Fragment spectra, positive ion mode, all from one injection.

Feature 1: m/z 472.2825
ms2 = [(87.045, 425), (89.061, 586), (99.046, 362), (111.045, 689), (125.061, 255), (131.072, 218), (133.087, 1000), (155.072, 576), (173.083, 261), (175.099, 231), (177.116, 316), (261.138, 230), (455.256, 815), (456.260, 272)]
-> Losses from the precursor: NH3 to 455.256. tR 179 s.

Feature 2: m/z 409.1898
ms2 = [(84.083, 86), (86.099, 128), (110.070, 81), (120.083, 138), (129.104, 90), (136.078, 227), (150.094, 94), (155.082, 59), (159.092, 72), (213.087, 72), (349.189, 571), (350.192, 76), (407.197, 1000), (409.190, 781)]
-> Low-mass fragments fit 110.070 C5H8N3+. tR 179 s.

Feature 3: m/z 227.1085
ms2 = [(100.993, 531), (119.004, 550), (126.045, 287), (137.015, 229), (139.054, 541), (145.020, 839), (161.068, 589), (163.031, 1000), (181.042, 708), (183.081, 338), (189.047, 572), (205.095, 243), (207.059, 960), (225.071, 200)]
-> Unknown. tR 183 s.

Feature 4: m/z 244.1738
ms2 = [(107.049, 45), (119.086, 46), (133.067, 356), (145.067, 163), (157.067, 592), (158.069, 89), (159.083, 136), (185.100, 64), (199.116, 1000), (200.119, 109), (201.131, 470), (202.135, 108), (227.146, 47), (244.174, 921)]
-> Losses from the precursor: C2H7N to 199.116. Ranked ion formulas (unconfirmed): C13H26NOS+ 0.84. If right, neutral C13H25NOS, [M+H]+. Assuming C13H26NOS+: fragments: 227.146 C13H23OS+, 201.131 C11H21OS+, 199.116 C11H19OS+, 185.100 C10H17OS+, 159.083 C8H15OS+, 157.067 C8H13OS+, 145.067 C7H13OS+, 133.067 C6H13OS+, 119.086 C9H11+, 107.049 C7H7O+. tR 185 s.

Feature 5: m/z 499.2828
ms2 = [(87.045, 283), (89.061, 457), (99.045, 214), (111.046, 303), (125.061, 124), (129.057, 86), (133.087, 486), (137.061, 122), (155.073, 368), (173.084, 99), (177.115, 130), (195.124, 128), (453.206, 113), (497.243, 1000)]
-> Unassigned. tR 187 s.

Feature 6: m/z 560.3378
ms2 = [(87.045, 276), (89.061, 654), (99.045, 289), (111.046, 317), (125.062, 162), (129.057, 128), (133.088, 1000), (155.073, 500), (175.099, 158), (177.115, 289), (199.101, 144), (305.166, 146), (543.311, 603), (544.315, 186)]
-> Losses from the precursor: NH3 to 543.311. tR 193 s.

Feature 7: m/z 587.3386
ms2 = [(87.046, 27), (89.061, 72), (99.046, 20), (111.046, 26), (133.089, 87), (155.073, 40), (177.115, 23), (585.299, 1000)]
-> Ion formula probably C26H47N6O9+. This scan alone may not settle the call. Some main peaks are unassigned, so the spectrum may be mixed. tR 200 s.

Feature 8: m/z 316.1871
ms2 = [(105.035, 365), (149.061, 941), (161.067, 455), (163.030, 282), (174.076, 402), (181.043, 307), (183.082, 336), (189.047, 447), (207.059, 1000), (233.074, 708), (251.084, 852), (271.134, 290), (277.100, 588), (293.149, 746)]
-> Ion formula probably C14H26N3O5+. This spectrum alone may not be enough to confirm it. Some main peaks are unassigned, so the spectrum may be mixed. tR 205 s.

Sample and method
Organism: Homo sapiens
Mass spectrometer: maXis
Preparation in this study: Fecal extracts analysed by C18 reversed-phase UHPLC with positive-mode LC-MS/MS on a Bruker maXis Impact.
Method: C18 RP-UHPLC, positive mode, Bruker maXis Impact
Time: baseline
Material: feces
Treatment: baseline before ketone supplementation
Study: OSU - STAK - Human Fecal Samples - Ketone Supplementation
